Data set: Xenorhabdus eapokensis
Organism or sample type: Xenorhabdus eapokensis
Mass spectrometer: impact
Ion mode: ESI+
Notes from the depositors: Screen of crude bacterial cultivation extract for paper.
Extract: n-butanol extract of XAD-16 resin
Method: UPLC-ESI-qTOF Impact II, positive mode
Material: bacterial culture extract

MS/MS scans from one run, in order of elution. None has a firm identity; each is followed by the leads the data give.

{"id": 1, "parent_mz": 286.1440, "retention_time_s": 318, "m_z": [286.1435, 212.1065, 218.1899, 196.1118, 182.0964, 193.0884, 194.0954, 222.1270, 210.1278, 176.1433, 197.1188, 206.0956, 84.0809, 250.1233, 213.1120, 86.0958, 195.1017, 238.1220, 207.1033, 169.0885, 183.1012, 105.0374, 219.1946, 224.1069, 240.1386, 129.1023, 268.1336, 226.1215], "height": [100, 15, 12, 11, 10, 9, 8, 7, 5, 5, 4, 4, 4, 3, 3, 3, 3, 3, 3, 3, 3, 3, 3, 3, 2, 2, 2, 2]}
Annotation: Ion C17H20NO3+, likely [M+H]+ of C17H19NO3; structure open.
Annotated peaks: 286.1435 C17H20NO3+ precursor; 268.1336 C17H18NO2+ loss of H2O; 250.1233 C17H16NO+ loss of 2 H2O; 240.1386 C16H18NO+ loss of CH2O2; 238.1220 C16H16NO+ loss of CH4O2; 226.1215 C15H16NO+ loss of C2H4O2; 224.1069 C15H14NO+ loss of C2H6O2; 222.1270 C16H16N+ loss of CH2O2 + H2O; 212.1065 C14H14NO+ loss of C3H6O2; 210.1278 C15H16N+ loss of C2H4O3; 206.0956 C15H12N+ loss of C2H8O3; 197.1188 C11H17O3+ loss of C6H3N; 196.1118 C14H14N+ loss of C3H6O3; 194.0954 C14H12N+ loss of C3H8O3; 182.0964 C13H12N+ loss of C4H8O3; 86.0958 C5H12N+; 84.0809 C5H10N+

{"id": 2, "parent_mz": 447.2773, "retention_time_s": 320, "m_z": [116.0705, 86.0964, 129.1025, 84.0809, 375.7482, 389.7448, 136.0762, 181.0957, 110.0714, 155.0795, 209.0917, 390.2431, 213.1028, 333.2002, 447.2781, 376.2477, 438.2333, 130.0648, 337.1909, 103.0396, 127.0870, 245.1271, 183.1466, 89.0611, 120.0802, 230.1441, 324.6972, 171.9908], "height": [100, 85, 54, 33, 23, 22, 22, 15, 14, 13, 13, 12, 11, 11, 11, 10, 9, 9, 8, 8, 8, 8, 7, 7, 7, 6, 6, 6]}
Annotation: Fragments with one fitting formula: 116.0705 C5H10NO2+, 89.0611 C4H9O2+, 86.0964 C5H12N+, 84.0809 C5H10N+. Commonly read as 86.0964 (leucine or isoleucine immonium), 84.0809 (lysine or pipecolate immonium), though other structures fit. Formula: undetermined. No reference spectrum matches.

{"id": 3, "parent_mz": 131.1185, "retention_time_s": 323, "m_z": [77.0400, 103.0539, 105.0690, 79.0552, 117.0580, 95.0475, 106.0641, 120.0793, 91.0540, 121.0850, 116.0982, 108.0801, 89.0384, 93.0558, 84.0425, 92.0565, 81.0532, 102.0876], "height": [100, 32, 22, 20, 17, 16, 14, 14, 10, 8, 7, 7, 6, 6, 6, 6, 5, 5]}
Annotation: Formula: undetermined. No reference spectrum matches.

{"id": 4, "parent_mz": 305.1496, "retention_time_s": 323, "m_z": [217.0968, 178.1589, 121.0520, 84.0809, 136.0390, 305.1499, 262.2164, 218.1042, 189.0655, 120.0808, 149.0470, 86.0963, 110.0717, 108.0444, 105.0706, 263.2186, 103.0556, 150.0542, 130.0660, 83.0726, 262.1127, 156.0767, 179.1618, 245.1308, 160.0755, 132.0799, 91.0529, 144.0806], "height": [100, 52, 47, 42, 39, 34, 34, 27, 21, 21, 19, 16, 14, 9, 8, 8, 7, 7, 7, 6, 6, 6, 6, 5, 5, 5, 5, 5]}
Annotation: Likely calcium adduct ion: CaC13H26N2O2Na+.

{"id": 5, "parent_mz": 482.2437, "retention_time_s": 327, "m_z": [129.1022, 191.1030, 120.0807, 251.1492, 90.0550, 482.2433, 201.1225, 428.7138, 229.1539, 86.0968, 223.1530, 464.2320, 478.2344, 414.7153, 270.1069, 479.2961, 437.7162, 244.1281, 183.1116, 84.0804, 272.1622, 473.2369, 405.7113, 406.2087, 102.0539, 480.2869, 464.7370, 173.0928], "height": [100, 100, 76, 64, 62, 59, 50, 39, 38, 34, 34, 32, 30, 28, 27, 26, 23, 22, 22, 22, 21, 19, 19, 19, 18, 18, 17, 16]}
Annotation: Mass differences fit H2O to 464.2320. Fragments with one fitting formula: 102.0539 C4H8NO2+, 90.0550 C3H8NO2+, 86.0968 C5H12N+, 84.0804 C5H10N+. Commonly read as 86.0968 (leucine or isoleucine immonium), 84.0804 (lysine or pipecolate immonium), though other structures fit. Formula: undetermined. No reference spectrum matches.

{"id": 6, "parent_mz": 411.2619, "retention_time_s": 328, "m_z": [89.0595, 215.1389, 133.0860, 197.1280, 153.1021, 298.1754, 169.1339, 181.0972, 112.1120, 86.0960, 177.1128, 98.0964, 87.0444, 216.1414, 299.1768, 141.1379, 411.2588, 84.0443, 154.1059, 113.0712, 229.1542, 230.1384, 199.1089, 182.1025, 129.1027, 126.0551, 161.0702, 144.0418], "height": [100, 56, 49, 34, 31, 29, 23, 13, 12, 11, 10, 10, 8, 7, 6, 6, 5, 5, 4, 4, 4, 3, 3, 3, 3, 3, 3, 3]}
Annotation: Fragments with one fitting formula: 141.1379 C8H17N2+, 112.1120 C7H14N+, 98.0964 C6H12N+, 89.0595 C4H9O2+, 87.0444 C4H7O2+, 86.0960 C5H12N+. Commonly read as 89.0595 (polyethylene glycol unit), though other structures fit. Formula: undetermined. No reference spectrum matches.

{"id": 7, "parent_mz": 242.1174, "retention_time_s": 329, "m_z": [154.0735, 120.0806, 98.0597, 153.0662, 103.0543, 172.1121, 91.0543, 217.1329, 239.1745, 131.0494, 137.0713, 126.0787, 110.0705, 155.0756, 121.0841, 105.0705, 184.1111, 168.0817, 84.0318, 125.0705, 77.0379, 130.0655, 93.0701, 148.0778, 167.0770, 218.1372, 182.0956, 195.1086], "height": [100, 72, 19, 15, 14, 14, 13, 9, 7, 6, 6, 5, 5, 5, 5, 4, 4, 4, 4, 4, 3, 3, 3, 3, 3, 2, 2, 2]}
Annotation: Fragments with one fitting formula: 103.0543 C8H7+, 91.0543 C7H7+. Formula: undetermined. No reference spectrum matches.

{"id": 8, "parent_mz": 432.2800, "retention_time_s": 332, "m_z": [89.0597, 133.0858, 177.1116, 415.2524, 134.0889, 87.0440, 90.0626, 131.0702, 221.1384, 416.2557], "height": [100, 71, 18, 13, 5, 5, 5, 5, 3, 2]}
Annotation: [M+NH4]+ of C18H38O10, probably Nonaethylene glycol, OCCOCCOCCOCCOCCOCCOCCOCCOCCO. Likely class: Organooxygen compounds.
Annotated peaks: 415.2524 C18H39O10+ loss of NH3; 89.0597 C4H9O2+ (*CCOCCO); 87.0440 C4H7O2+
Candidates for C18H38O10 [M+NH4]+, with the chance of each: Nonaethylene glycol, OCCOCCOCCOCCOCCOCCOCCOCCOCCO: 88%; other: 12%

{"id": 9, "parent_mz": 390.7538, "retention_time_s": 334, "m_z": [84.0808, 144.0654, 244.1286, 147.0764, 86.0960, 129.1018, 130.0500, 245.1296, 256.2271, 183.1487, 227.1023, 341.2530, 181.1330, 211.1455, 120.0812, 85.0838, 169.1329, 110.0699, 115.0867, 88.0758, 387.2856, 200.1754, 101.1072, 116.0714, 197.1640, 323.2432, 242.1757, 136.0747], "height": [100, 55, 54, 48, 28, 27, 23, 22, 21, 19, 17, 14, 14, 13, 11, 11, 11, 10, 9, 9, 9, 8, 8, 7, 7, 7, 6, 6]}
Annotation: Fragments with one fitting formula: 120.0812 C8H10N+, 116.0714 C5H10NO2+, 115.0867 C5H11N2O+, 101.1072 C5H13N2+, 88.0758 C4H10NO+, 86.0960 C5H12N+, 84.0808 C5H10N+. Commonly read as 86.0960 (leucine or isoleucine immonium), 84.0808 (lysine or pipecolate immonium), though other structures fit. Formula: undetermined. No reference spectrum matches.

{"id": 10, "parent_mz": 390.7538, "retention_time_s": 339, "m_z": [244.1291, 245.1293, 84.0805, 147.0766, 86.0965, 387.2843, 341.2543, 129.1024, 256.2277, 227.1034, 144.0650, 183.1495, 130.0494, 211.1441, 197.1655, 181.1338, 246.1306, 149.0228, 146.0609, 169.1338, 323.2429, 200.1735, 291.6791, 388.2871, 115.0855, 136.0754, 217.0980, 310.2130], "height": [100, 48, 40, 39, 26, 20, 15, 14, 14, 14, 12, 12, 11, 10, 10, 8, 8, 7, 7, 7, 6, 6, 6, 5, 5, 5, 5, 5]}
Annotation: Fragments with one fitting formula: 115.0855 C5H11N2O+, 86.0965 C5H12N+, 84.0805 C5H10N+. Commonly read as 86.0965 (leucine or isoleucine immonium), 84.0805 (lysine or pipecolate immonium), though other structures fit. Formula: undetermined. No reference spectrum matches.

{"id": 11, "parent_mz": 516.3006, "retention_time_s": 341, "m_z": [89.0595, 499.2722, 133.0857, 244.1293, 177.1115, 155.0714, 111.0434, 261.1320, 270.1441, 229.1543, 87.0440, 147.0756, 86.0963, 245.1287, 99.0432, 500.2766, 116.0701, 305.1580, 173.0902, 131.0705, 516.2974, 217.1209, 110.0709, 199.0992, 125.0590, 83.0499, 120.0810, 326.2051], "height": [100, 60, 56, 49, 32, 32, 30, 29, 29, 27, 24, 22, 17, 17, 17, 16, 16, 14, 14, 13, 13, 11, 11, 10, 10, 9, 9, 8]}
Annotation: Ion C22H46NO12+, likely [M+NH4]+ of C22H42O12; structure open. This scan alone may not settle the call.
Annotated peaks: 516.2974 C22H46NO12+ precursor; 499.2722 C22H43O12+ loss of NH3; 261.1320 C12H21O6+; 217.1209 C14H17O2+; 155.0714 C8H11O3+; 125.0590 C7H9O2+; 111.0434 C6H7O2+; 99.0432 C5H7O2+; 89.0595 C4H9O2+; 87.0440 C4H7O2+; 83.0499 C5H7O+
Candidates for C22H42O12 [M+NH4]+, with the chance of each: OCCOCCOCCOCCOC1COC2C(OCCOCCOCCOCCO)COC12: 24%; other: 76%

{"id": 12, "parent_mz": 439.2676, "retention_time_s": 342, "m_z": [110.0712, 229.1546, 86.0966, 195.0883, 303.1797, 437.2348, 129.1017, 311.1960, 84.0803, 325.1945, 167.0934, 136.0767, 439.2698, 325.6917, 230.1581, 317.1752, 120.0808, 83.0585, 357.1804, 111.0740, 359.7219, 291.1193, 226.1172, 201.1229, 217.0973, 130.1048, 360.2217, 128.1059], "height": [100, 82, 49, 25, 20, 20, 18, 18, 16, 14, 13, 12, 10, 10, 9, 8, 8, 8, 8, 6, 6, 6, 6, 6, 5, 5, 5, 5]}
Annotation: Fragments with one fitting formula: 120.0808 C8H10N+, 86.0966 C5H12N+, 84.0803 C5H10N+. Commonly read as 86.0966 (leucine or isoleucine immonium), 84.0803 (lysine or pipecolate immonium), though other structures fit. Formula: undetermined. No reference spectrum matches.

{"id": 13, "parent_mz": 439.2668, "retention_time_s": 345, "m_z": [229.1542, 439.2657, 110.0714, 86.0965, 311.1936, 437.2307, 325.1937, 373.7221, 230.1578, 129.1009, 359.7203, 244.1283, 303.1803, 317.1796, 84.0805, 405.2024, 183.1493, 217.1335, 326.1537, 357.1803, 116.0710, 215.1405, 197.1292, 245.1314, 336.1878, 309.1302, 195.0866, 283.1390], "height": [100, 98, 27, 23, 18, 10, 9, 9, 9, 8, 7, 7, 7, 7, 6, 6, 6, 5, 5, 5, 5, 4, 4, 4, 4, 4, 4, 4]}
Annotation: Fragments with one fitting formula: 86.0965 C5H12N+, 84.0805 C5H10N+. Commonly read as 86.0965 (leucine or isoleucine immonium), though other structures fit. Formula: undetermined. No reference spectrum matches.

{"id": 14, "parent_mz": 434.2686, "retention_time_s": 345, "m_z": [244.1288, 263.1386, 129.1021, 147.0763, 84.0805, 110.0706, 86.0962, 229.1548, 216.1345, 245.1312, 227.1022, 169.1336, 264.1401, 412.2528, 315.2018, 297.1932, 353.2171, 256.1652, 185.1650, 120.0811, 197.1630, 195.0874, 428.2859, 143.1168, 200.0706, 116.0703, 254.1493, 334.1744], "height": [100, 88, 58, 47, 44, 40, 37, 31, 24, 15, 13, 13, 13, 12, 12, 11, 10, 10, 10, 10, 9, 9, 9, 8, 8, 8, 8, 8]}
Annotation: Fragments with one fitting formula: 120.0811 C8H10N+, 116.0703 C5H10NO2+, 86.0962 C5H12N+, 84.0805 C5H10N+. Commonly read as 86.0962 (leucine or isoleucine immonium), 84.0805 (lysine or pipecolate immonium), though other structures fit. Formula: undetermined. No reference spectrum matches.

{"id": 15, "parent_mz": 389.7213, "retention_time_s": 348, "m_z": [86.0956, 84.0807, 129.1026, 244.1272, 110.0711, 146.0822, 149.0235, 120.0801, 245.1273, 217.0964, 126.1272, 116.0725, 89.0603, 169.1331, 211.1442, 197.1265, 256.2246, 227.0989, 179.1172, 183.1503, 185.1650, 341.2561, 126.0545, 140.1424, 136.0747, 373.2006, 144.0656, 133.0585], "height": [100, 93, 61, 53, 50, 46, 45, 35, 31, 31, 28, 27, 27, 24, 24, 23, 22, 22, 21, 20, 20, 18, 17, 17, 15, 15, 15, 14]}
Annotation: Fragments with one fitting formula: 140.1424 C9H18N+, 126.1272 C8H16N+, 89.0603 C4H9O2+, 86.0956 C5H12N+, 84.0807 C5H10N+. Commonly read as 89.0603 (polyethylene glycol unit), 86.0956 (leucine or isoleucine immonium), 84.0807 (lysine or pipecolate immonium), though other structures fit. Formula: undetermined. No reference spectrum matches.

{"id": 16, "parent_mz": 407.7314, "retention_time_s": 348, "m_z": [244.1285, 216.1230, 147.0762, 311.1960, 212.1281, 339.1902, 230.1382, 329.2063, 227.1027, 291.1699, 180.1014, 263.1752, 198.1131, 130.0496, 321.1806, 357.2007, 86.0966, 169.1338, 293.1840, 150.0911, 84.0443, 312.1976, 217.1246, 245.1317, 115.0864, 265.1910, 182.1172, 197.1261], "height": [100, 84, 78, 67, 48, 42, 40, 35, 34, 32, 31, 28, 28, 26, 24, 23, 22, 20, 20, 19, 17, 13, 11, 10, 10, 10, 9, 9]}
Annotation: Fragments with one fitting formula: 115.0864 C5H11N2O+, 86.0966 C5H12N+. Commonly read as 86.0966 (leucine or isoleucine immonium), though other structures fit. Formula: undetermined. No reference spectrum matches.

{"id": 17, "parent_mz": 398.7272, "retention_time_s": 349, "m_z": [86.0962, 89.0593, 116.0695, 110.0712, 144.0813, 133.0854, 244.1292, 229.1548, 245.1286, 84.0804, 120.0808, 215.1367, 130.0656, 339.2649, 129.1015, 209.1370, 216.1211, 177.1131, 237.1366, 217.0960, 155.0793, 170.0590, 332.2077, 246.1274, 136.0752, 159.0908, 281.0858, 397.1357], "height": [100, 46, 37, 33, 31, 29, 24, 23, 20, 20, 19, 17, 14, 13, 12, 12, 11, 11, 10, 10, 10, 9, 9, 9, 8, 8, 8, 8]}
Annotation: Fragments with one fitting formula: 130.0656 C9H8N+, 120.0808 C8H10N+, 116.0695 C5H10NO2+, 89.0593 C4H9O2+, 86.0962 C5H12N+, 84.0804 C5H10N+. Commonly read as 120.0808 (phenylalanine immonium), 89.0593 (polyethylene glycol unit), 86.0962 (leucine or isoleucine immonium), though other structures fit. Formula: undetermined. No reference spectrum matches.

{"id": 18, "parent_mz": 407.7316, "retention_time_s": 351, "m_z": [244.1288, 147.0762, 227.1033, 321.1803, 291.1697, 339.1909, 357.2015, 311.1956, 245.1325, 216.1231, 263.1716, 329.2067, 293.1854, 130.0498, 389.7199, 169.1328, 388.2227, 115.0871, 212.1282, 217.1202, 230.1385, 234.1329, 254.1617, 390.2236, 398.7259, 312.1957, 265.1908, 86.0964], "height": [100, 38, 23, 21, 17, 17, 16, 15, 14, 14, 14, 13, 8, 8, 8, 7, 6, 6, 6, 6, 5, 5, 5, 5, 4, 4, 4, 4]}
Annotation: Fragments with one fitting formula: 130.0498 C5H8NO3+, 115.0871 C5H11N2O+. Formula: undetermined. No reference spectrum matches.

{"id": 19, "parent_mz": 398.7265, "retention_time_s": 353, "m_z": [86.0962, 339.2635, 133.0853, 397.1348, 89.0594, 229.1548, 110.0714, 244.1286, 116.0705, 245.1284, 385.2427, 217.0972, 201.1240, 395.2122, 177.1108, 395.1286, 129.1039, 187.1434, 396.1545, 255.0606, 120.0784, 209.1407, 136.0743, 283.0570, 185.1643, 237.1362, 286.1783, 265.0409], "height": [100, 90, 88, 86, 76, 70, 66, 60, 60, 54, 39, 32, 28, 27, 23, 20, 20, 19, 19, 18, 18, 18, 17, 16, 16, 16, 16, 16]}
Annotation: Fragments with one fitting formula: 116.0705 C5H10NO2+, 89.0594 C4H9O2+, 86.0962 C5H12N+. Commonly read as 89.0594 (polyethylene glycol unit), 86.0962 (leucine or isoleucine immonium), though other structures fit. Formula: undetermined. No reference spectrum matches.
